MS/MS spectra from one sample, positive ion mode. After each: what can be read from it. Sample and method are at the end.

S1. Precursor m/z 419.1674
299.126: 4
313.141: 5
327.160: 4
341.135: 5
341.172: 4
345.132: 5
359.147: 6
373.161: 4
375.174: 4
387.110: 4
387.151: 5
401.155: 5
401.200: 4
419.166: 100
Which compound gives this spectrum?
Best ion formula, uncertain: C22H27O8+. RT 360 s.

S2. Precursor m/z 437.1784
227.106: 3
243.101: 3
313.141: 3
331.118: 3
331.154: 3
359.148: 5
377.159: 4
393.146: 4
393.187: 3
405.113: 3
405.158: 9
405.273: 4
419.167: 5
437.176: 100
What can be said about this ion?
Best ion formula, uncertain: C22H29O9+. RT 361 s.

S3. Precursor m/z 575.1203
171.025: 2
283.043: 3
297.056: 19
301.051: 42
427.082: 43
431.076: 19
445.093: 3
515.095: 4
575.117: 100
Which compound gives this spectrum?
Likely formula C21H28O17 ([M+Na]+, ion C21H28NaO17+). (p = 0.85). RT 362 s.
Fragment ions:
m/z 575.117 C21H28NaO17+ (precursor)
m/z 431.076 C15H20NaO13+
m/z 427.082 C16H20NaO12+
m/z 301.051 C10H14NaO9+
m/z 297.056 C11H14NaO8+
m/z 283.043 C12H11O8+
m/z 171.025 C5H8NaO5+

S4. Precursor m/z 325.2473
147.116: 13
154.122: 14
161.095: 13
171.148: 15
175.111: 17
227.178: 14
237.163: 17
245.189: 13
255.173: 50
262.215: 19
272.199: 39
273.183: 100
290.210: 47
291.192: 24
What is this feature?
Best ion formula, uncertain: C18H33N2O3+. Another ion of the same compound would help confirm this. (p = 0.80). RT 363 s.
Fragment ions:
m/z 290.210 C18H28NO2+ loss of H2O + NH3
m/z 272.199 C18H26NO+ loss of 2 H2O + NH3
m/z 262.215 C17H28NO+ loss of CH5NO2
m/z 245.189 C17H25O+ loss of CH8N2O2
m/z 227.178 C17H23+ loss of CH10N2O3
m/z 175.111 C12H15O+
m/z 171.148 C9H19N2O+
m/z 161.095 C11H13O+
m/z 154.122 C9H16NO+
m/z 147.116 C11H15+

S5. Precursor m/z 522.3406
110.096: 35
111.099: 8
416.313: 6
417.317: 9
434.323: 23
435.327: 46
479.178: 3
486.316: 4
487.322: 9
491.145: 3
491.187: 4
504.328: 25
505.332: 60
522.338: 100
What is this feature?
Best ion formula, uncertain: C29H48NO7+. Another ion of the same compound would help confirm this. RT 364 s.

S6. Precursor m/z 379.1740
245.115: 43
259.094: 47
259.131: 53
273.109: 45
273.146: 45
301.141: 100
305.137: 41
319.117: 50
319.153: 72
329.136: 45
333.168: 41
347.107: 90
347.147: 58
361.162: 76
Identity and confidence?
Precursor loses H2O to 361.162, CH4O to 347.147, CH2O2 to 333.168, C2H4O2 to 319.153. RT 368 s.

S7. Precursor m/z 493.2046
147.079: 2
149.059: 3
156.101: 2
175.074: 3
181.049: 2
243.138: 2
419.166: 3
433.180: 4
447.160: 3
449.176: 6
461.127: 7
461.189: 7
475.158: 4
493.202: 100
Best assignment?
No confident match or formula. RT 368 s.

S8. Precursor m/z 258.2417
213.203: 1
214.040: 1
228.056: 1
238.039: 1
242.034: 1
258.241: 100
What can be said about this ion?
Best ion formula, uncertain: C15H32NO2+. This scan alone may not settle the call. RT 371 s.

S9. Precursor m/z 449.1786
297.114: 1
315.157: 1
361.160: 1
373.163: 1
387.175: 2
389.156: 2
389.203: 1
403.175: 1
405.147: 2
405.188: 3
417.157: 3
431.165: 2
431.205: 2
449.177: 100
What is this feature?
Best ion formula, uncertain: C23H29O9+. RT 371 s.

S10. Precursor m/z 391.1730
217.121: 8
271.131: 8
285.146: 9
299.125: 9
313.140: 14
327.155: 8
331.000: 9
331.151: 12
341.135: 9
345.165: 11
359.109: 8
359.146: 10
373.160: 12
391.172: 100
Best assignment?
Likely formula C21H26O7 ([M+H]+, ion C21H27O7+). (p = 0.93). RT 373 s.
Fragment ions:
m/z 391.172 C21H27O7+ (precursor)
m/z 359.146 C20H23O6+ loss of CH4O
m/z 341.135 C20H21O5+ loss of CH6O2
m/z 331.151 C19H23O5+ loss of C2H4O2
m/z 299.125 C18H19O4+ loss of C3H8O3
m/z 285.146 C18H21O3+
m/z 271.131 C17H19O3+
m/z 217.121 C14H17O2+

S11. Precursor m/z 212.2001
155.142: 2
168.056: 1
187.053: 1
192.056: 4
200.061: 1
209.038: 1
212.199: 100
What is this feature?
Best ion formula, uncertain: C13H26NO+. This spectrum alone may not be enough to confirm it. RT 374 s.

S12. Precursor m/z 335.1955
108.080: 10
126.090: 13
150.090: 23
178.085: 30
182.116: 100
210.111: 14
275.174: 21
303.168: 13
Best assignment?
Likely formula C18H26N2O4 ([M+H]+, ion C18H27N2O4+). (p = 0.85). RT 376 s.
Fragment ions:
m/z 303.168 C17H23N2O3+ loss of CH4O
m/z 275.174 C16H23N2O2+ loss of C2H4O2
m/z 210.111 C11H16NO3+
m/z 182.116 C10H16NO2+
m/z 178.085 C10H12NO2+
m/z 150.090 C9H12NO+
m/z 126.090 C7H12NO+
m/z 108.080 C7H10N+

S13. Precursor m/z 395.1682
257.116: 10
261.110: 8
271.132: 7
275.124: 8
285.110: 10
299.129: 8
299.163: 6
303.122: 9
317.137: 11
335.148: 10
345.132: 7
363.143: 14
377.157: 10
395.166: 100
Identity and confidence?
Likely formula C20H26O8 ([M+H]+, ion C20H27O8+). RT 376 s.

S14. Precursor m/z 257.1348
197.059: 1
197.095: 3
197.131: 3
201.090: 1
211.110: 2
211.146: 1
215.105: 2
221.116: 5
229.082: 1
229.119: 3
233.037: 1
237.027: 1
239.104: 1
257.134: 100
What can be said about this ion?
The ion is C11H22NaO5+. Another ion of the same compound would help confirm this. RT 378 s.

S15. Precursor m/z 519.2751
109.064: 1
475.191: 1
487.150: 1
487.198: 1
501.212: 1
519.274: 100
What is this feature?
The ion is C23H44NaO11+. Another ion of the same compound would help confirm this. RT 388 s.

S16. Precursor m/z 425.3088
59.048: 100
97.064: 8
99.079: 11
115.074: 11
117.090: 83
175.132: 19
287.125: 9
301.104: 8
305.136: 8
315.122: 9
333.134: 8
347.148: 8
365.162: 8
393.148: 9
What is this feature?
[M+H]+ of C21H44O8, probably PPG (7), CC(O)COC(C)COC(C)COC(C)COC(C)COC(C)COC(C)CO. Likely class: Organooxygen compounds. (p = 0.82). RT 392 s.
Fragment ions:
m/z 175.132 C9H19O3+
m/z 117.090 C6H13O2+
m/z 115.074 C6H11O2+
m/z 99.079 C6H11O+
m/z 97.064 C6H9O+
m/z 59.048 C3H7O+
Structure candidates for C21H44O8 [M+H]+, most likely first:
PPG (7), CC(O)COC(C)COC(C)COC(C)COC(C)COC(C)COC(C)CO: 82%
CC(O)COCC(C)OCC(C)OCC(C)OCC(C)OCC(C)OCC(C)O: 13%
not listed: 5%

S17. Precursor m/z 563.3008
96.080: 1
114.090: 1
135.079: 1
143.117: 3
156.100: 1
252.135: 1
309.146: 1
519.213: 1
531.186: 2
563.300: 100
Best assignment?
The ion is C25H48NaO12+. Another ion of the same compound would help confirm this. RT 393 s.

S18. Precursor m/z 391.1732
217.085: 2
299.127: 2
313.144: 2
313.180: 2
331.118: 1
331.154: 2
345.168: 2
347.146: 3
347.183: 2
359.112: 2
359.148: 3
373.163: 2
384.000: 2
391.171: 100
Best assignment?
Likely formula C21H26O7 ([M+H]+, ion C21H27O7+). RT 399 s.

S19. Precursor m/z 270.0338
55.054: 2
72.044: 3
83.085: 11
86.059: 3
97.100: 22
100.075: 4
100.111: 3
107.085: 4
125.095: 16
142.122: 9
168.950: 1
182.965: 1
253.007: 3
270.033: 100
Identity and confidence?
Ranked ion formulas (unconfirmed): C12H13ClNO2S+ 0.90. The first would be C12H12ClNO2S as [M+H]+. Assuming C12H13ClNO2S+: main product ions: 253.007 C12H10ClO2S+, 182.965 C8H4ClOS+, 107.085 C8H11+, 100.075 C5H10NO+, 86.059 C4H8NO+, 83.085 C6H11+, 72.044 C3H6NO+, 55.054 C4H7+. Precursor loses NH3 to 253.007. RT 400 s.

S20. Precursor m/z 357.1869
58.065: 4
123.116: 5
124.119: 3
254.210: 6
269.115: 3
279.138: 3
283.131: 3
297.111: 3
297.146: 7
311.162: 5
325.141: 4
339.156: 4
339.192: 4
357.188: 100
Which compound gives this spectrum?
By mass alone: 123.116 C9H15+, 58.065 C3H8N+. RT 400 s.

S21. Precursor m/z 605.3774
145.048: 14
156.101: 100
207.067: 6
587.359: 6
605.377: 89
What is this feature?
Best ion formula, uncertain: C33H53N2O8+. (p = 0.56). RT 402 s.
Fragment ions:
m/z 605.377 C33H53N2O8+ (precursor)
m/z 156.101 C8H14NO2+
m/z 145.048 C6H9O4+

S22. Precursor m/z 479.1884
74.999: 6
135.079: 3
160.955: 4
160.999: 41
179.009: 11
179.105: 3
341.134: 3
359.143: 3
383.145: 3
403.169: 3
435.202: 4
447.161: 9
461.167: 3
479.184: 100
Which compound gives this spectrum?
Precursor loses CH4O to 447.161. By mass alone: 135.079 C9H11O+. RT 404 s.

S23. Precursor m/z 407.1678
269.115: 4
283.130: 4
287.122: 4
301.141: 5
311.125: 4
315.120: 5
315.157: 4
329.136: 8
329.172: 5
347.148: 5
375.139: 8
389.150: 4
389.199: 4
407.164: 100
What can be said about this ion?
Likely formula C21H26O8 ([M+H]+, ion C21H27O8+). This scan alone may not settle the call. (p = 0.82). RT 404 s.
Fragment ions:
m/z 407.164 C21H27O8+ (precursor)
m/z 329.172 C20H25O4+ loss of CH2O4
m/z 329.136 C19H21O5+ loss of C2H6O3
m/z 315.157 C19H23O4+ loss of C2H4O4
m/z 315.120 C18H19O5+ loss of C3H8O3
m/z 311.125 C19H19O4+ loss of C2H8O4
m/z 301.141 C18H21O4+
m/z 283.130 C18H19O3+
m/z 269.115 C17H17O3+

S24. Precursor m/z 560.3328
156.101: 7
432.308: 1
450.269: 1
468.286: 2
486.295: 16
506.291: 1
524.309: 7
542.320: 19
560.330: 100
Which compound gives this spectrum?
Ranked ion formulas (unconfirmed): C28H51NO8P+ 0.73; C33H47NNaO5+ 0.14. The first would be C28H50NO8P as [M+H]+. Assuming C28H51NO8P+: assigned ions: 542.320 C28H49NO7P+, 524.309 C28H47NO6P+, 486.295 C25H45NO6P+, 432.308 C26H42NO4+, 156.101 C8H14NO2+. Precursor loses H2O to 542.320. RT 405 s.

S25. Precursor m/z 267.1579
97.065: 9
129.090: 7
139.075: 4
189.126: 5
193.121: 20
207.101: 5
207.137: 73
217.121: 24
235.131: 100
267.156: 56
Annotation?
Likely formula C15H22O4 ([M+H]+, ion C15H23O4+). (p = 0.82). RT 412 s.
Fragment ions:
m/z 267.156 C15H23O4+ (precursor)
m/z 235.131 C14H19O3+ loss of CH4O
m/z 217.121 C14H17O2+ loss of CH6O2
m/z 207.137 C13H19O2+ loss of C2H4O2
m/z 207.101 C12H15O3+ loss of C3H8O
m/z 193.121 C12H17O2+ loss of C3H6O2
m/z 189.126 C13H17O+ loss of C2H6O3
m/z 139.075 C8H11O2+
m/z 129.090 C7H13O2+

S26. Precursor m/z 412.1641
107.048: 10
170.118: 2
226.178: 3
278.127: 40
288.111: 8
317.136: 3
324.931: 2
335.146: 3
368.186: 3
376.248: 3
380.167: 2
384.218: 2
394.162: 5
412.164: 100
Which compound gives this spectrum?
Tentatively Coelenteramide, O=C(Cc1ccc(O)cc1)Nc1ncc(-c2ccc(O)cc2)nc1Cc1ccccc1 (C25H21N3O3, [M+H]+). Likely class: Benzene and substituted derivatives. (p = 0.58). RT 413 s.
Fragment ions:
m/z 412.164 C25H22N3O3+ (precursor)
m/z 288.111 C18H14N3O+
m/z 278.127 C17H16N3O+
m/z 107.048 C7H7O+
Structure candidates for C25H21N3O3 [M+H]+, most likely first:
Coelenteramide, O=C(Cc1ccc(O)cc1)Nc1ncc(-c2ccc(O)cc2)nc1Cc1ccccc1: 58%
COc1ccc(-c2cnc(NC(=O)Cc3ccc(O)cc3)c(-c3ccccc3)n2)cc1: 4%
not listed: 38%

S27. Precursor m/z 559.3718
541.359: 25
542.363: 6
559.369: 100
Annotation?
Best ion formula, uncertain: C32H51N2O6+. (p = 0.57). RT 414 s.
Fragment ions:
m/z 559.369 C32H51N2O6+ (precursor)
m/z 541.359 C32H49N2O5+ loss of H2O
Structure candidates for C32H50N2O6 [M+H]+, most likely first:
CC1CC(C)CC(C)C(O)C(C#N)=CC=CCC(C2CCCC2C(=O)N2CCOCC2)OC(=O)CC(O)C(C)C1: 12%
CC1(C)CC(C(CC(=O)O)NC(=O)CON=C2C=C3CCC4C(CCC5(C)C4CCC5(C)O)C3(C)CC2)CCO1: 4%
not listed: 84%

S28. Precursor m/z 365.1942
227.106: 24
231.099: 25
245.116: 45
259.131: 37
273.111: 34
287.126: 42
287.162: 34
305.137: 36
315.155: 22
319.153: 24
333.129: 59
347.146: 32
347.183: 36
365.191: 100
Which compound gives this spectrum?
Likely formula C20H28O6 ([M+H]+, ion C20H29O6+). (p = 0.88). RT 418 s.
Fragment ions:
m/z 365.191 C20H29O6+ (precursor)
m/z 347.183 C20H27O5+ loss of H2O
m/z 305.137 C17H21O5+ loss of C3H8O
m/z 287.162 C18H23O3+ loss of C2H6O3
m/z 287.126 C17H19O4+ loss of C3H10O2
m/z 259.131 C16H19O3+
m/z 245.116 C15H17O3+
m/z 231.099 C14H15O3+

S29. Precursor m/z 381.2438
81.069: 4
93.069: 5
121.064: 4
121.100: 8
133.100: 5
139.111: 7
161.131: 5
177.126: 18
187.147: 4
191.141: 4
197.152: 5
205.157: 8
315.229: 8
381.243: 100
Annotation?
Ranked ion formulas (unconfirmed): C22H37O3S+ 0.67. Assuming C22H37O3S+: assigned ions: 315.229 C21H31O2+, 205.157 C14H21O+, 197.152 C12H21O2+, 191.141 C13H19O+, 187.147 C14H19+, 177.126 C12H17O+, 161.131 C12H17+, 139.111 C9H15O+, 133.100 C10H13+, 121.100 C9H13+, 121.064 C8H9O+, 93.069 C7H9+, 81.069 C6H9+. RT 420 s.

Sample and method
Source given for the study: environmental samples
Instrument: LTQ Orbitrap Elite
Material: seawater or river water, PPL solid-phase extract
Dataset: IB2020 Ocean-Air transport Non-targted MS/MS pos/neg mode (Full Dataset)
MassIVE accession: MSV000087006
